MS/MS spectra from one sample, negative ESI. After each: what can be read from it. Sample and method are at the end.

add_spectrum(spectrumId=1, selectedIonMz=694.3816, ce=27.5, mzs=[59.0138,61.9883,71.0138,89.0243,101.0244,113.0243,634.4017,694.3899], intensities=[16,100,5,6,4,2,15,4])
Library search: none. Tentative formulas, best first: C33H60NO12S- (score 0.18, explains 96%). By mass alone: 89.0243 C3H5O3-, 59.0138 C2H3O2-.

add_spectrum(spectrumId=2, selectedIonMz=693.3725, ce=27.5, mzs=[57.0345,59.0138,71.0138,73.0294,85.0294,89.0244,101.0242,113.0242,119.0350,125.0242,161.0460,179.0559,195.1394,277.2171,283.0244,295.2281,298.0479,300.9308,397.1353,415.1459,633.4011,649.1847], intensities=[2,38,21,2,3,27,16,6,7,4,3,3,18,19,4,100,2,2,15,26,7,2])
Likely formula C33H58O15 ([M-H]-, ion C33H57O15-). Confidence 0.79.
Peaks:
- 59.0138: C2H3O2-
- 71.0138: C3H3O2-
- 89.0244: C3H5O3-
- 101.0242: C4H5O3-
- 113.0242: C5H5O3-
- 119.0350: C4H7O4-
- 195.1394: C12H19O2-
- 277.2171: C18H29O2-
- 295.2281: C18H31O3-
- 397.1353: C15H25O12-
- 415.1459: C15H27O13-

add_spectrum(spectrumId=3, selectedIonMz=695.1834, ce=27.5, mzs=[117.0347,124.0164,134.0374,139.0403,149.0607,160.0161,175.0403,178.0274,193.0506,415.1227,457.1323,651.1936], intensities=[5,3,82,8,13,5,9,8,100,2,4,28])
Likely formula C31H36O18 ([M-H]-, ion C31H35O18-). Confidence 0.90.
Peaks:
- 117.0347: C8H5O-
- 134.0374: C8H6O2-•
- 139.0403: C7H7O3-
- 149.0607: C9H9O2-
- 175.0403: C10H7O3-
- 193.0506: C10H9O4-
- 651.1936: C30H35O16-

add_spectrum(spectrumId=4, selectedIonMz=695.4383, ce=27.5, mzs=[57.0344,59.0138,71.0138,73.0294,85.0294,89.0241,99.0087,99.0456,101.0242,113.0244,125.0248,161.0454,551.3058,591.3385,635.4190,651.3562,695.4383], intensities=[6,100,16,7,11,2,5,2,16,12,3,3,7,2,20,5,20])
Ion formula probably C38H63O11-. Confidence 0.80.
Peaks:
- 57.0344: C3H5O-
- 59.0138: C2H3O2-
- 71.0138: C3H3O2-
- 73.0294: C3H5O2-
- 85.0294: C4H5O2-
- 99.0087: C4H3O3-
- 101.0242: C4H5O3-
- 113.0244: C5H5O3-
- 635.4190: C36H59O9-
- 695.4383: C38H63O11- precursor

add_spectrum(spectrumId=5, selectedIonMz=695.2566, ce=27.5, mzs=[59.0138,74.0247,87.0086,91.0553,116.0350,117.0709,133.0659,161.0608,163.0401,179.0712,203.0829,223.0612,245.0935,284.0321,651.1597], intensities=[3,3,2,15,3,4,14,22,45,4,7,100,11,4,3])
Ion formula probably C33H43O16-. Confidence 0.81.
Peaks:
- 91.0553: C7H7-
- 133.0659: C9H9O-
- 161.0608: C10H9O2-
- 163.0401: C9H7O3-
- 223.0612: C11H11O5-

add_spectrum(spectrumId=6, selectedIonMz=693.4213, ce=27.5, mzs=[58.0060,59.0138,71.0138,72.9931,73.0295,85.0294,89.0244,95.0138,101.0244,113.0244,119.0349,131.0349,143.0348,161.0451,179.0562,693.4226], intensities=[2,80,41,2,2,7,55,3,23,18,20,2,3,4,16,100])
Likely formula C38H62O11 ([M-H]-, ion C38H61O11-). Confidence 0.84.
Peaks:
- 59.0138: C2H3O2-
- 71.0138: C3H3O2-
- 85.0294: C4H5O2-
- 89.0244: C3H5O3-
- 95.0138: C5H3O2-
- 101.0244: C4H5O3-
- 113.0244: C5H5O3-
- 119.0349: C4H7O4-
- 161.0451: C6H9O5-
- 179.0562: C6H11O6-
- 693.4226: C38H61O11- precursor

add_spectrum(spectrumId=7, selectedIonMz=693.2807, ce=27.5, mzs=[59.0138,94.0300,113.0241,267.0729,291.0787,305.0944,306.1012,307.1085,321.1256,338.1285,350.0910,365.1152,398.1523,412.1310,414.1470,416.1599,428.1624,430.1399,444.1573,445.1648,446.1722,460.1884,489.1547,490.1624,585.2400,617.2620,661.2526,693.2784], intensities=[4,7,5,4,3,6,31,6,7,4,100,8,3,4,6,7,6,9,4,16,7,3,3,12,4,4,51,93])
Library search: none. No formula scored well. By mass alone: 113.0241 C5H5O3-, 94.0300 C5H4NO-.

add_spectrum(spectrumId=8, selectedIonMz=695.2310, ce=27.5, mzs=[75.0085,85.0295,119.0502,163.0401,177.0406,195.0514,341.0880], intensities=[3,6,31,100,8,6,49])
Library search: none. Tentative formulas, best first: C29H44O17P- (score 0.58, explains 100%); C31H39N2O16- (score 0.12, explains 100%). If right, neutral C29H45O17P, [M-H]-. Under C29H44O17P-: fragments: 341.0880 C15H17O9-, 195.0514 C6H11O7-, 177.0406 C6H9O6-, 163.0401 C9H7O3-, 119.0502 C8H7O-, 85.0295 C4H5O2-.

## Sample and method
Source given for the study: Astragalus membranaceus
Acquired on: Q Exactive
Study: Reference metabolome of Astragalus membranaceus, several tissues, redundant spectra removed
